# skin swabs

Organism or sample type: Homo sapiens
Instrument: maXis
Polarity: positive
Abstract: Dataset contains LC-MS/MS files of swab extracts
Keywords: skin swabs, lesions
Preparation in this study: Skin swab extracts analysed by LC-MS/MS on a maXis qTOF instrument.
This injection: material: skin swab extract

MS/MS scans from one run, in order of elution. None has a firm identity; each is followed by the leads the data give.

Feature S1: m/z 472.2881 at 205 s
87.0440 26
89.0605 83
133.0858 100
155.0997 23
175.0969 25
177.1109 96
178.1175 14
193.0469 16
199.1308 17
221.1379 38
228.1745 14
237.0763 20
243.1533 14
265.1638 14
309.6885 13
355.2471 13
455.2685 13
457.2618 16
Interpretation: Small ions: 89.0605 C4H9O2+, 87.0440 C4H7O2+.

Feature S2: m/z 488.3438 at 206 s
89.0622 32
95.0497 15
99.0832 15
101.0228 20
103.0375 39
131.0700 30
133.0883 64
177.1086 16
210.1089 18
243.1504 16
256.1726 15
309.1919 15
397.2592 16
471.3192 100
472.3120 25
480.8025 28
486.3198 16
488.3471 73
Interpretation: Mass differences fit NH3 to 471.3192. Small ions: 103.0375 C4H7O3+.

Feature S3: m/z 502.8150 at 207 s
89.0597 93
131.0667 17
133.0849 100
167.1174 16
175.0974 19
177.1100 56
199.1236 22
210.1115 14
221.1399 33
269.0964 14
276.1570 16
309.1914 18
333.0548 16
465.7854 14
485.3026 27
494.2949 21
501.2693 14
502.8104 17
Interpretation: Small ions: 89.0597 C4H9O2+.

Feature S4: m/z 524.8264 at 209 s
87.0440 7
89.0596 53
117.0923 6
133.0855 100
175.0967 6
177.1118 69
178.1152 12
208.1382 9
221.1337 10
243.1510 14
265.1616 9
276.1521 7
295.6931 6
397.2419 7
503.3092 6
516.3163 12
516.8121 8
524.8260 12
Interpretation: Small ions: 89.0596 C4H9O2+, 87.0440 C4H7O2+.

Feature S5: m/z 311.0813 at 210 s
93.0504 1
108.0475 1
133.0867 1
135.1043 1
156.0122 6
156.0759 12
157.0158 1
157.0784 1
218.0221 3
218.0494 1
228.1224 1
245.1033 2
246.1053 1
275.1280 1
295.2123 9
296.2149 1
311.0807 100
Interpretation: [M+H]+ of C12H14N4O4S; a weak lead is Sulfadimethoxine, COc1cc(NS(=O)(=O)c2ccc(N)cc2)nc(OC)n1 or something close to it. Confidence 0.61.
Ranked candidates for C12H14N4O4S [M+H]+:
  Sulfadimethoxine, COc1cc(NS(=O)(=O)c2ccc(N)cc2)nc(OC)n1 (0.43)
  sulphamoprine, COc1cc(OC)nc(NS(=O)(=O)c2ccc(N)cc2)n1 (0.19)
  Sulfadoxine, COc1ncnc(NS(=O)(=O)c2ccc(N)cc2)c1OC (0.08)
  none of these (0.30)
Assigned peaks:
  311.0807 precursor
  245.1033 C12H13N4O2+
  218.0494 C8H12NO4S+
  218.0221 C6H8N3O4S+
  156.0759 C6H10N3O2+
  156.0122 C6H6NO2S+
  108.0475 C3H10NOS+

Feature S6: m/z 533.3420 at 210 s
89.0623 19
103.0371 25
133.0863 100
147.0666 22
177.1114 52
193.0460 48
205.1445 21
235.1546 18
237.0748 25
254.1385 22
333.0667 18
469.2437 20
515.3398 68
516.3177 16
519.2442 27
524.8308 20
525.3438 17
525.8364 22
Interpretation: Formula candidates: C29H50NaO7+ 0.08. Mass differences fit NH3 to 516.3177. Small ions: 103.0371 C4H7O3+.

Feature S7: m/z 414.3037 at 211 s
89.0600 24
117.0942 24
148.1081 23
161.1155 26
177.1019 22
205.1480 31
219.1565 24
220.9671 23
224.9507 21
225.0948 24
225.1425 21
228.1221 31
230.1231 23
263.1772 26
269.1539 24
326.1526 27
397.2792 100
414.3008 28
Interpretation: Mass differences fit NH3 to 397.2792. Small ions: 89.0600 C4H9O2+.

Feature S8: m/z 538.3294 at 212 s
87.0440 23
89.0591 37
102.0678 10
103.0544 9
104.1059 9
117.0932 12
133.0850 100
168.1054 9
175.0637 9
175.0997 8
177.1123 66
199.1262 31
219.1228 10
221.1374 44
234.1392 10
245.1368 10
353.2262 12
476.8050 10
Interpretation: Small ions: 104.1059 C5H14NO+, 89.0591 C4H9O2+, 87.0440 C4H7O2+.

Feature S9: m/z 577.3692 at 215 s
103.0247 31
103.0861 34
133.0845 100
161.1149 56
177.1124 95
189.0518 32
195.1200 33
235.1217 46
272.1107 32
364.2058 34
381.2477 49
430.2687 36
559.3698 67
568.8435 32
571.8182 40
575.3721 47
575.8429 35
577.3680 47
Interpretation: Small ions: 103.0861 C4H11N2O+.

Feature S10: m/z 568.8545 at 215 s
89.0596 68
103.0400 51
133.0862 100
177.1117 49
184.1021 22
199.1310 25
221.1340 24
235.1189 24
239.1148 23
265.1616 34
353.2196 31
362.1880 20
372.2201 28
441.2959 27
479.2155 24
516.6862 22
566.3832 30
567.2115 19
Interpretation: Small ions: 89.0596 C4H9O2+.

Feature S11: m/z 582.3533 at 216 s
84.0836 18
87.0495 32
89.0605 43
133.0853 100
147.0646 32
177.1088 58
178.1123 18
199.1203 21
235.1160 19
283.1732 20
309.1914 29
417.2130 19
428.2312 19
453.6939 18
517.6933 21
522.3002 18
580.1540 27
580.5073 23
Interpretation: Small ions: 89.0605 C4H9O2+.

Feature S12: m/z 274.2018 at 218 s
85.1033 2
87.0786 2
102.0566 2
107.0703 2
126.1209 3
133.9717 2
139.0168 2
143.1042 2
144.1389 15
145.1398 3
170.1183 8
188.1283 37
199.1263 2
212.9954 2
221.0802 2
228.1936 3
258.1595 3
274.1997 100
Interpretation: Ion formula probably C14H28NO4+. Confidence 0.59.
Assigned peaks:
  274.1997 precursor
  228.1936 C13H26NO2+
  188.1283 C9H18NO3+
  170.1183 C9H16NO2+
  144.1389 C8H18NO+
  107.0703 C4H11O3+
  102.0566 C4H8NO2+
  87.0786 C5H11O+

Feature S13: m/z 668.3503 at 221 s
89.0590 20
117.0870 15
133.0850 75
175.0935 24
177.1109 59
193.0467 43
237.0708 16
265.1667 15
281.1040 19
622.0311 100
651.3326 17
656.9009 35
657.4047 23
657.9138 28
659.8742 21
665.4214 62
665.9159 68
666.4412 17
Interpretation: Ion formula probably C30H54NO15+. A better scan would help confirm this.

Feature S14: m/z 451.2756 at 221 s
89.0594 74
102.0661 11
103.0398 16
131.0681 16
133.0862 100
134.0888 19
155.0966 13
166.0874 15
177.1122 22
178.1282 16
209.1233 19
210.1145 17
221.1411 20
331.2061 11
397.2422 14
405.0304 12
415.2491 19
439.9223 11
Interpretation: Mass differences fit 3 H2O to 397.2422. Small ions: 89.0594 C4H9O2+.

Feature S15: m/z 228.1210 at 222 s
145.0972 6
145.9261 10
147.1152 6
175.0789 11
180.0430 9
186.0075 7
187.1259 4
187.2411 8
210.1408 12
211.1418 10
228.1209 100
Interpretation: The ion is C9H19NNaO4+. This ion alone may not settle the call.
